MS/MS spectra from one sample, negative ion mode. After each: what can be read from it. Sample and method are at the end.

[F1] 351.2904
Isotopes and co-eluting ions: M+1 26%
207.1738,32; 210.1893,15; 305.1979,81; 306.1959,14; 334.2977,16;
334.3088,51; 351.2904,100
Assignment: The ion is C22H39O3-. This scan alone may not settle the call. Some main peaks are unassigned, so the spectrum may be mixed. It comes off at 8.8 min.

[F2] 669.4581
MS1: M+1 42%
113.0246,12 "C5H5O3-"; 116.9271,11; 119.0331,21; 126.9076,13; 143.0374,8;
161.0457,28 "C6H9O5-"; 179.0556,60 "C6H11O6-"; 609.4351,63 "C35H61O8- (C2H4O2 lost)"; 610.4370,22; 669.4589,100 "precursor"
Assignment: Ion formula probably C37H65O10-. It comes off at 8.7 min.
Candidates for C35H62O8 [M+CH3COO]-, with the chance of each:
CCC(CCC(C)C1CCC2C3CC(O)C4(O)CC(OC5OC(CO)C(O)C(O)C5O)CCC4(C)C3CCC12C)C(C)C, p=0.13
other, p=0.87

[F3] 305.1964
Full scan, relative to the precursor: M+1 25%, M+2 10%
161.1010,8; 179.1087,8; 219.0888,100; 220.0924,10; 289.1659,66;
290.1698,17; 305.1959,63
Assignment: Ion formula probably C15H29O6-. This scan alone may not settle the call. It comes off at 8.7 min.

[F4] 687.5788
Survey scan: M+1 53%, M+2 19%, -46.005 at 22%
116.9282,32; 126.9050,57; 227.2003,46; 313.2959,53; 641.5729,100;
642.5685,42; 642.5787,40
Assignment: Reads as inorganic or metal-containing ion. It comes off at 8.9 min.

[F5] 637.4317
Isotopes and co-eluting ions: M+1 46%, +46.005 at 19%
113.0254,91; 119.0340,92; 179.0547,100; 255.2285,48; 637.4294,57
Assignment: Ion formula probably C36H61O9-. Another ion of the same compound would help confirm this. It comes off at 8.7 min.

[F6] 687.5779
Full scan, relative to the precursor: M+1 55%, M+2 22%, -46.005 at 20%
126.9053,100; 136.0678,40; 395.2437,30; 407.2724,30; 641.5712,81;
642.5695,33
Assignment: Ion formula probably C40H79O8-. This scan alone may not settle the call. Some main peaks are unassigned, so the spectrum may be mixed. It comes off at 8.8 min.

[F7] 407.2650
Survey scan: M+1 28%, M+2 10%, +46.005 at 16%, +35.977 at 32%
317.2794,15; 389.2547,100 "C20H37O7- (H2O lost)"; 390.2578,16; 407.2632,20 "precursor"
Assignment: Ion formula probably C20H39O8-. It comes off at 8.8 min.

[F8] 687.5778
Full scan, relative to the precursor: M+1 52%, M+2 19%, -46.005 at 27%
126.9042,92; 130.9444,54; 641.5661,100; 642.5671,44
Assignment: Ion formula probably C40H79O8-. This scan alone may not settle the call. It comes off at 8.7 min.

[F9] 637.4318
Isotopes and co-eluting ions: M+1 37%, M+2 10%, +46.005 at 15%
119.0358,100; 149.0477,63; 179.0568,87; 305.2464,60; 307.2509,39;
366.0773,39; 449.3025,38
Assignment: Ion formula probably C36H61O9-. Another ion of the same compound would help confirm this. It comes off at 8.8 min.

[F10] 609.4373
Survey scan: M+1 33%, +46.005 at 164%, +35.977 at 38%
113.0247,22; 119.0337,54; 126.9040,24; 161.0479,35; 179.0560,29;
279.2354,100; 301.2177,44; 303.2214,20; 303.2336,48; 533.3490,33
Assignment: Ion formula probably C35H61O8-. Another ion of the same compound would help confirm this. It comes off at 8.8 min.

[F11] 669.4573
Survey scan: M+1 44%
119.0356,86 "C4H7O4-"; 131.0343,30 "C5H7O4-"; 143.0348,17 "C6H7O4-"; 161.0460,21 "C6H9O5-"; 179.0556,41 "C6H11O6-";
607.4182,17; 609.4387,95 "C35H61O8- (C2H4O2 lost)"; 610.4247,23; 669.4582,100 "precursor"
Assignment: Ion formula probably C37H65O10-. It comes off at 8.8 min.
Candidates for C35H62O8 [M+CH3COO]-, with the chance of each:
CCC(CCC(C)C1CCC2C3CC(O)C4(O)CC(OC5OC(CO)C(O)C(O)C5O)CCC4(C)C3CCC12C)C(C)C, p=0.13
other, p=0.87

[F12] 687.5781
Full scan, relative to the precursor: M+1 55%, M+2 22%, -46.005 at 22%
126.9052,75; 235.0818,39 "C9H15O7-"; 641.5729,100 "C39H77O6- (CH2O2 lost)"
Assignment: Ion formula probably C40H79O8-. It comes off at 8.8 min.

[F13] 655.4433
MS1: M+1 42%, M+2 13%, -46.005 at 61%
101.0244,44 "C4H5O3-"; 179.0570,47 "C6H11O6-"; 185.1137,39; 398.1342,42; 655.4396,100 "precursor"
Assignment: Ion formula probably C36H63O10-. This scan alone may not settle the call. It comes off at 8.8 min.

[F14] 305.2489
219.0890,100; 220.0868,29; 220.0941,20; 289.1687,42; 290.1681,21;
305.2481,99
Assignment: Ion formula probably C20H33O2-. This scan alone may not settle the call. Some main peaks are unassigned, so the spectrum may be mixed. The spectrum may be mixed. It comes off at 8.8 min.

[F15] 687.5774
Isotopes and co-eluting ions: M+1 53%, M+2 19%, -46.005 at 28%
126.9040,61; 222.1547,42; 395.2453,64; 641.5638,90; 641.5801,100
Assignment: Ion formula probably C40H79O8-. This scan alone may not settle the call. It comes off at 8.7 min.

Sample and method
Species: Asparagopsis taxiformis
Acquired on: Bruker timsTOF
Study design: Seasonal survey of the red alga Asparagopsis taxiformis at Mediterranean sites, linking metabolite profiles to season and seawater temperature. Extracts of gametophytes were separated into crude and vacuum liquid chromatography fractions and profiled by LC-MS/MS.
Sample metadata: sampling year: 2022; time: Spring; material: gametophyte thalli; sample source: sample
Project: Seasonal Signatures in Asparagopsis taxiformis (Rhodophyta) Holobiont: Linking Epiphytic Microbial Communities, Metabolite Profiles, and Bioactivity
